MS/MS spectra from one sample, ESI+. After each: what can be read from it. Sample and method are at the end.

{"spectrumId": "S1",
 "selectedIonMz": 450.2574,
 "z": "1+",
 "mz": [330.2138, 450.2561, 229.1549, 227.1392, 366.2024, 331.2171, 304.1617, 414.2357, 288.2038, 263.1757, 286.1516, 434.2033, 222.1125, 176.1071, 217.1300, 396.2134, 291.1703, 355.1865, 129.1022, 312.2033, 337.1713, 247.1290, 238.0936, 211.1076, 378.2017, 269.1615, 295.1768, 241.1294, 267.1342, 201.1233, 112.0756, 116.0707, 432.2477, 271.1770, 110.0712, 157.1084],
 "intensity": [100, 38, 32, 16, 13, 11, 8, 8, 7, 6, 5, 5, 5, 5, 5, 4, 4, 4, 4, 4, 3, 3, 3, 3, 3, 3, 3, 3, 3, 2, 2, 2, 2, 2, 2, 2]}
No formula scored well. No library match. Retention time: 43 s.

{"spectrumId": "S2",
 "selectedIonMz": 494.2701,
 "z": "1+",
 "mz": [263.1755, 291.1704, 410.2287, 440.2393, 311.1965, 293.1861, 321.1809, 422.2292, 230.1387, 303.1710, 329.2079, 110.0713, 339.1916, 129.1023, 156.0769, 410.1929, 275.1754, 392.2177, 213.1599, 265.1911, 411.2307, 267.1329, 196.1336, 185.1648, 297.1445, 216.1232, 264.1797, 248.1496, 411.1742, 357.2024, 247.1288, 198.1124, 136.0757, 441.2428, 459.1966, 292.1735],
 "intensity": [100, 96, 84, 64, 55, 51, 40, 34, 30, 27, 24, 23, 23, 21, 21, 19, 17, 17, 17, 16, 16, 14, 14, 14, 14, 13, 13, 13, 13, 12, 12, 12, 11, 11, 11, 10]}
Mass differences fit 3 H2O to 440.2393. Low-mass fragments fit 156.0769 C6H10N3O2+, 136.0757 C8H10NO+, 110.0713 C5H8N3+. No formula scored well. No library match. Retention time: 44 s.

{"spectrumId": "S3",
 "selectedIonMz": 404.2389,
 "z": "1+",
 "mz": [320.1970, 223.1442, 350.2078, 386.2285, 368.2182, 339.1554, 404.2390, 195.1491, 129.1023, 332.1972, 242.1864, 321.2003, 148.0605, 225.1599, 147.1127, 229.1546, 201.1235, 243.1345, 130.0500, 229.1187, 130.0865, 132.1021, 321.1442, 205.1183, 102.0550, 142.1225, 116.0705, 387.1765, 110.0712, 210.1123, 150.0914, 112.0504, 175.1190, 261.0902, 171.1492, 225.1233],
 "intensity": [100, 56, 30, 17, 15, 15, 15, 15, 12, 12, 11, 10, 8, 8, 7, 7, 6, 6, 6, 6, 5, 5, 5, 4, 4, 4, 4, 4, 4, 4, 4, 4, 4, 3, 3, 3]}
Likely formula C18H33N3O7 ([M+H]+, ion C18H34N3O7+). Retention time: 46 s.
Assigned peaks: 102.0550 C4H8NO2+; 116.0705 C5H10NO2+; 130.0500 C5H8NO3+; 130.0865 C6H12NO2+; 132.1021 C6H14NO2+; 142.1225 C8H16NO+; 147.1127 C6H15N2O2+; 148.0605 C5H10NO4+; 195.1491 C11H19N2O+; 201.1235 C9H17N2O3+; 205.1183 C8H17N2O4+; 223.1442 C12H19N2O2+; 225.1599 C12H21N2O2+; 229.1187 C10H17N2O4+; 229.1546 C11H21N2O3+; 242.1864 C12H24N3O2+; 243.1345 C11H19N2O4+; 320.1970 C17H26N3O3+; 332.1972 C18H26N3O3+; 350.2078 C18H28N3O4+; 368.2182 C18H30N3O5+; 386.2285 C18H32N3O6+; 404.2390 C18H34N3O7+ (precursor)

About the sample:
Species: Bacillus sp. YR335
MS platform: Q Exactive
Sample metadata: strain: Bacillus sp. YR335; medium: R2A; method: C18 reverse phase, positive mode, Q Exactive; extract: methanol-water (1:1); material: culture supernatant
Study: Populus trees 153 microbial isolates
